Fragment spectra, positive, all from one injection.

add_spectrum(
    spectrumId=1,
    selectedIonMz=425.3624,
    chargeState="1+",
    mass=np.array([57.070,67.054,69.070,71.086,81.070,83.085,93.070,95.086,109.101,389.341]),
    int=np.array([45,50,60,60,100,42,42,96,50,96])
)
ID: Precursor loses 2 H2O to 389.341. Fragments with one fitting formula: 109.101 C8H13+, 95.086 C7H11+, 93.070 C7H9+, 83.085 C6H11+, 81.070 C6H9+, 71.086 C5H11+, 69.070 C5H9+, 67.054 C5H7+, 57.070 C4H9+. Retention 528 s.

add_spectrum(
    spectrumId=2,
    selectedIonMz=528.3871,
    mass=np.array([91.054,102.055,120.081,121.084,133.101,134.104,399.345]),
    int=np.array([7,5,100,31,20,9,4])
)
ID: Fragments with one fitting formula: 133.101 C10H13+, 120.081 C8H10N+, 102.055 C4H8NO2+, 91.054 C7H7+. Often a marker: 120.081 (phenylalanine immonium); isomers are possible. Retention 529 s.

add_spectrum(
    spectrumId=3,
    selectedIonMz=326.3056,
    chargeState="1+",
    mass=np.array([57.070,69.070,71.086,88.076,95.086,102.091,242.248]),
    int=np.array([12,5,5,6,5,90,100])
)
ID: Ion C20H40NO2+, likely [M+H]+ of C20H39NO2; structure open. (p = 0.82). Retention 530 s.
Peak assignments: 57.070 = C4H9+; 69.070 = C5H9+; 71.086 = C5H11+; 88.076 = C4H10NO+; 95.086 = C7H11+; 102.091 = C5H12NO+; 242.248 = C15H32NO+ loss of C5H8O

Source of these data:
Source: Ruegeria arenilitoris
Acquired on: Q Exactive Plus
Preparation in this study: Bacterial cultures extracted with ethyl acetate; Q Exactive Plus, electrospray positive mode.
Method: Q Exactive Plus, positive ESI
Material: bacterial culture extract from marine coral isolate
Extract: ethyl acetate
Data set: 18 Bacterial Strains 03092020
Repository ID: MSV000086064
